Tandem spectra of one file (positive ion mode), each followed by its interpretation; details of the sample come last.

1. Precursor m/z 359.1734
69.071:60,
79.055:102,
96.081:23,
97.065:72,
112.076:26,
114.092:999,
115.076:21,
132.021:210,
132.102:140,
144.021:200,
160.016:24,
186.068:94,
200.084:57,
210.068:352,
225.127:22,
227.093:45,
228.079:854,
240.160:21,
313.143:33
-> By mass alone: 132.102 C6H14NO2+, 114.092 C6H12NO+, 97.065 C6H9O+, 79.055 C6H7+, 69.071 C5H9+. Elutes at 5.2 min.

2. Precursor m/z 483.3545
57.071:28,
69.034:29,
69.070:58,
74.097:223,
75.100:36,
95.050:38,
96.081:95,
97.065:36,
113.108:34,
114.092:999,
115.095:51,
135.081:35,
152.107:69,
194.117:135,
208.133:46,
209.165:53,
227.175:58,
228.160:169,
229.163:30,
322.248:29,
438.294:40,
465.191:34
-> Tentative composition C25H47N4O5+. Another ion of the same compound would help confirm this. Elutes at 5.3 min.
Fragment ions: 69.070 C5H9+; 74.097 C4H12N+; 96.081 C6H10N+; 114.092 C6H12NO+; 152.107 C9H14NO+; 208.133 C12H18NO2+; 209.165 C12H21N2O+; 227.175 C12H23N2O2+; 228.160 C12H22NO3+

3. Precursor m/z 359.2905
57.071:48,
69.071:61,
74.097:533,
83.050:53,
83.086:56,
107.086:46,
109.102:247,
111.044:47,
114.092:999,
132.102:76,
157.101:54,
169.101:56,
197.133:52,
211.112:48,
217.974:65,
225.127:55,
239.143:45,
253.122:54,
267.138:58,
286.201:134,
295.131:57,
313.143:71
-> Tentative composition C19H39N2O4+. Elutes at 5.3 min.
Fragment ions: 57.071 C4H9+; 69.071 C5H9+; 74.097 C4H12N+; 83.050 C5H7O+; 83.086 C6H11+; 107.086 C8H11+; 109.102 C8H13+; 111.044 C6H7O2+; 114.092 C6H12NO+; 132.102 C6H14NO2+; 157.101 C12H13+; 169.101 C13H13+; 197.133 C15H17+

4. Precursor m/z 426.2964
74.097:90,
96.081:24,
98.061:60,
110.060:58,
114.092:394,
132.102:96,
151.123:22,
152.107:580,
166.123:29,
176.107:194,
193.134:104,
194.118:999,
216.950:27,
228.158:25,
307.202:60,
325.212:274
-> Tentative formulas, best first: C22H40N3O5+, score 0.56. The first would be C22H39N3O5 as [M+H]+. Assuming C22H40N3O5+: peaks explained: 307.202 C17H27N2O3+, 194.118 C11H16NO2+, 193.134 C11H17N2O+, 176.107 C11H14NO+, 152.107 C9H14NO+, 132.102 C6H14NO2+, 114.092 C6H12NO+, 110.060 C6H8NO+, 98.061 C5H8NO+, 74.097 C4H12N+. Elutes at 5.3 min.

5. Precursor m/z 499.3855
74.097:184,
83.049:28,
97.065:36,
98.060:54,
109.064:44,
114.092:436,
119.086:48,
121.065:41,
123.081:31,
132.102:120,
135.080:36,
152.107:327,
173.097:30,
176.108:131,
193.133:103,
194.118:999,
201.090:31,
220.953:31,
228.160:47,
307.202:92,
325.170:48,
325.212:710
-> By mass alone: 132.102 C6H14NO2+, 114.092 C6H12NO+, 98.060 C5H8NO+, 74.097 C4H12N+. Elutes at 5.3 min.

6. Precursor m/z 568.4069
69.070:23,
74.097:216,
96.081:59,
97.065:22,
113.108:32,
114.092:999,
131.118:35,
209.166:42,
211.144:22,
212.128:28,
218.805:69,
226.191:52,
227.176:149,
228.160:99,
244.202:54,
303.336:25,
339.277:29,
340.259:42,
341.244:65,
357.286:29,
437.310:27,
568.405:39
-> Tentative composition C29H54N5O6+. Another ion of the same compound would help confirm this. Elutes at 5.4 min.
Fragment ions: 74.097 C4H12N+; 96.081 C6H10N+; 114.092 C6H12NO+; 209.166 C12H21N2O+; 226.191 C12H24N3O+; 227.176 C12H23N2O2+; 228.160 C12H22NO3+; 244.202 C12H26N3O2+; 341.244 C18H33N2O4+; 568.405 precursor

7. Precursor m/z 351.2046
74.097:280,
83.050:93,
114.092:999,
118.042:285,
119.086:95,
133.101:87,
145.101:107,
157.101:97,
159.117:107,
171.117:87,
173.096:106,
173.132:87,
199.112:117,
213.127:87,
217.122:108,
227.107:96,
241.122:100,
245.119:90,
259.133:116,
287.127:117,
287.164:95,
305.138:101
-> By mass alone: 157.101 C12H13+, 119.086 C9H11+, 114.092 C6H12NO+, 83.050 C5H7O+, 74.097 C4H12N+. Elutes at 5.4 min.

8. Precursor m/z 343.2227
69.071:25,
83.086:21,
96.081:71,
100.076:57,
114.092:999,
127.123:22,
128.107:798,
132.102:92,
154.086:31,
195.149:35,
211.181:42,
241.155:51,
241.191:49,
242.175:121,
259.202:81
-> Ion C17H31N2O5+, likely [M+H]+ of C17H30N2O5; structure open. Likely class: Fatty Acyls. Elutes at 5.4 min.
Fragment ions: 96.081 C6H10N+; 100.076 C5H10NO+; 114.092 C6H12NO+; 128.107 C7H14NO+; 132.102 C6H14NO2+; 211.181 C12H23N2O+; 241.155 C12H21N2O3+; 242.175 C13H24NO3+; 259.202 C13H27N2O3+ (C4H4O2 lost)

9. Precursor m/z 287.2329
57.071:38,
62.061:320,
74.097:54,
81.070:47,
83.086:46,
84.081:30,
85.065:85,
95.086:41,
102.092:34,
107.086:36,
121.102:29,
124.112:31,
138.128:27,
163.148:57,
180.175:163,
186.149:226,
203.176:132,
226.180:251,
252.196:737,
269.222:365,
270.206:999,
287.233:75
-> Ion C15H31N2O3+, likely [M+H]+ of C15H30N2O3; structure open. Elutes at 5.4 min.
Fragment ions: 62.061 C2H8NO+; 74.097 C4H12N+; 81.070 C6H9+; 83.086 C6H11+; 85.065 C5H9O+; 95.086 C7H11+; 163.148 C12H19+; 180.175 C12H22N+; 186.149 C10H20NO2+; 203.176 C10H23N2O2+ (C5H8O lost); 226.180 C13H24NO2+ (C2H7NO lost); 252.196 C15H26NO2+ (H2O + NH3 lost); 287.233 precursor
Candidates for C15H30N2O3 [M+H]+, with the chance of each: NC(=O)CCCCCCCCCCCC(=O)NCCO (in silico): 0.13; other: 0.87

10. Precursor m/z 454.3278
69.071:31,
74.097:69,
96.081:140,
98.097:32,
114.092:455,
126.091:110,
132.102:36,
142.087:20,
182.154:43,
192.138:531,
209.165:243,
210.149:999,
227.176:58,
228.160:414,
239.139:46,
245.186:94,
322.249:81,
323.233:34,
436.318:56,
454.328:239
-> Ion C24H44N3O5+, likely [M+H]+ of C24H43N3O5; structure open. Elutes at 5.4 min.
Fragment ions: 74.097 C4H12N+; 96.081 C6H10N+; 114.092 C6H12NO+; 126.091 C7H12NO+; 182.154 C11H20NO+; 192.138 C12H18NO+; 209.165 C12H21N2O+; 210.149 C12H20NO2+; 227.176 C12H23N2O2+; 228.160 C12H22NO3+; 239.139 C12H19N2O3+; 245.186 C12H25N2O3+; 436.318 C24H42N3O4+ (H2O lost); 454.328 precursor
Candidates for C24H43N3O5 [M+H]+, with the chance of each: O=C1CCCCCNC(=O)CCCCCOC(=O)CCCCCNC(=O)CCCCCN1 (in silico): 0.10; other: 0.90

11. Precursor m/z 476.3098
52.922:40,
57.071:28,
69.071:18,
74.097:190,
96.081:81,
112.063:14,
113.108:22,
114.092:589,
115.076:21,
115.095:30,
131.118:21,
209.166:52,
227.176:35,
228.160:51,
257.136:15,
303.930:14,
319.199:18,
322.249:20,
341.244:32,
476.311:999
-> Ion C24H43N3NaO5+, likely [M+Na]+ of C24H43N3O5; structure open. Another ion of the same compound would help confirm this. Elutes at 5.4 min.
Fragment ions: 57.071 C4H9+; 74.097 C4H12N+; 96.081 C6H10N+; 114.092 C6H12NO+; 209.166 C12H21N2O+; 227.176 C12H23N2O2+; 228.160 C12H22NO3+; 341.244 C18H33N2O4+; 476.311 precursor

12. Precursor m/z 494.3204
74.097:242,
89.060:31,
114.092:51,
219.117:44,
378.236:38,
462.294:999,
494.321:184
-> By mass alone: 114.092 C6H12NO+, 74.097 C4H12N+. Elutes at 5.4 min.

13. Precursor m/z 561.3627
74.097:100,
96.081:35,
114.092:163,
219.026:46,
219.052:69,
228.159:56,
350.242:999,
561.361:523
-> By mass alone: 114.092 C6H12NO+, 74.097 C4H12N+. Elutes at 5.4 min.

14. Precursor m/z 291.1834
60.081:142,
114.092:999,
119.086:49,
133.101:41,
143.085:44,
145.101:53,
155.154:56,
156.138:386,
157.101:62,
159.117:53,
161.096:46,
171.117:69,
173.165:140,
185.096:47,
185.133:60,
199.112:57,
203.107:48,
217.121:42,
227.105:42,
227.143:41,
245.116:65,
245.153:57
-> By mass alone: 171.117 C13H15+, 159.117 C12H15+, 156.138 C9H18NO+, 155.154 C9H19N2+, 114.092 C6H12NO+. Elutes at 5.4 min.

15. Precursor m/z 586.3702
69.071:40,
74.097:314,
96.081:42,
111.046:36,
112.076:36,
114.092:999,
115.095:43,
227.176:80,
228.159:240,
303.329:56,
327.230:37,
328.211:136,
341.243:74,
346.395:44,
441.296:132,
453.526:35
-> By mass alone: 114.092 C6H12NO+, 74.097 C4H12N+. Elutes at 5.5 min.

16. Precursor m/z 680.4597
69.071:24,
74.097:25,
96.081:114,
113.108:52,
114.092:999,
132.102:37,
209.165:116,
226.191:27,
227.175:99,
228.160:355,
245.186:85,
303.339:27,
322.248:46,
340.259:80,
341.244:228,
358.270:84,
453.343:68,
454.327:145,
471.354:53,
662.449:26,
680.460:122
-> By mass alone: 114.092 C6H12NO+, 113.108 C6H13N2+, 96.081 C6H10N+. Elutes at 5.5 min.

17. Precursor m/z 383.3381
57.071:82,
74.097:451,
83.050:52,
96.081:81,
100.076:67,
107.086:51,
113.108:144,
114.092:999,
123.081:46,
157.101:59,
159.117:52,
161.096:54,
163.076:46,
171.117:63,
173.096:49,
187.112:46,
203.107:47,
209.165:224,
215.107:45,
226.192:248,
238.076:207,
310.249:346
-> By mass alone: 171.117 C13H15+, 159.117 C12H15+, 114.092 C6H12NO+, 113.108 C6H13N2+, 107.086 C8H11+, 100.076 C5H10NO+, 96.081 C6H10N+, 83.050 C5H7O+, 74.097 C4H12N+. Elutes at 5.5 min.

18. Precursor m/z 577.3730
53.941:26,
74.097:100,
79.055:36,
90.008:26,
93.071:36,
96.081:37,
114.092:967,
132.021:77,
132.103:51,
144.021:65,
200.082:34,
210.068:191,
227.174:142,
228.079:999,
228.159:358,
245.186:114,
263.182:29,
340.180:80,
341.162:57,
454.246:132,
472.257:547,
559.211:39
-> By mass alone: 132.103 C6H14NO2+, 114.092 C6H12NO+, 74.097 C4H12N+. Elutes at 5.5 min.

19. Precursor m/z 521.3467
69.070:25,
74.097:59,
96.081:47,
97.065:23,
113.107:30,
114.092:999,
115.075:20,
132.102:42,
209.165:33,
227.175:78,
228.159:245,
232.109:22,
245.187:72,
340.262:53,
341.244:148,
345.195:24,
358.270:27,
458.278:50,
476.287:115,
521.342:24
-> By mass alone: 114.092 C6H12NO+, 74.097 C4H12N+. Elutes at 5.5 min.

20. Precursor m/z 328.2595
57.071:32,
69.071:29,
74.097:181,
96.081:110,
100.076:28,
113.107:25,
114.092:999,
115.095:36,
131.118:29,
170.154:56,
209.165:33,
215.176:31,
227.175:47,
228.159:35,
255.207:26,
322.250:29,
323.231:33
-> Ion C17H34N3O3+, likely [M+H]+ of C17H33N3O3; structure open. Likely class: Carboxylic acids and derivatives. Elutes at 5.5 min.
Fragment ions: 74.097 C4H12N+; 96.081 C6H10N+; 114.092 C6H12NO+; 170.154 C10H20NO+

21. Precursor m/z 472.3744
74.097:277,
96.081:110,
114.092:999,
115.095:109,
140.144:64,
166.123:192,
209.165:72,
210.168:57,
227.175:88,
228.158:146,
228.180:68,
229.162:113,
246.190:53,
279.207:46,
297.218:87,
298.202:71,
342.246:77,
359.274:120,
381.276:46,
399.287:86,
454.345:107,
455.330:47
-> Tentative composition C25H50N3O5+. Elutes at 5.6 min.
Fragment ions: 74.097 C4H12N+; 96.081 C6H10N+; 114.092 C6H12NO+; 140.144 C9H18N+; 166.123 C10H16NO+; 209.165 C12H21N2O+; 297.218 C16H29N2O3+; 298.202 C16H28NO4+; 399.287 C21H39N2O5+ (C4H11N lost)

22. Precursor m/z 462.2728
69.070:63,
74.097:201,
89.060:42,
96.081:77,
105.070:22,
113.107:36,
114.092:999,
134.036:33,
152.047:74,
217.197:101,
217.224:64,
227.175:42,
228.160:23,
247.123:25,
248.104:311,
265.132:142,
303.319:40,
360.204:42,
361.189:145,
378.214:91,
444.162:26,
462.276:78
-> By mass alone: 114.092 C6H12NO+, 96.081 C6H10N+, 74.097 C4H12N+, 69.070 C5H9+. Elutes at 5.6 min.

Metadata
Source given for the study: environmental samples
MS platform: Q Exactive HF
Preparation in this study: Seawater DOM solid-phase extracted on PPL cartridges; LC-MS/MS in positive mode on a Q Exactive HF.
Extract: PPL solid-phase extraction
Setting: incubation experiment E1
Method: LC-MS/MS positive mode, Q Exactive HF
Material: seawater dissolved organic matter
Dataset: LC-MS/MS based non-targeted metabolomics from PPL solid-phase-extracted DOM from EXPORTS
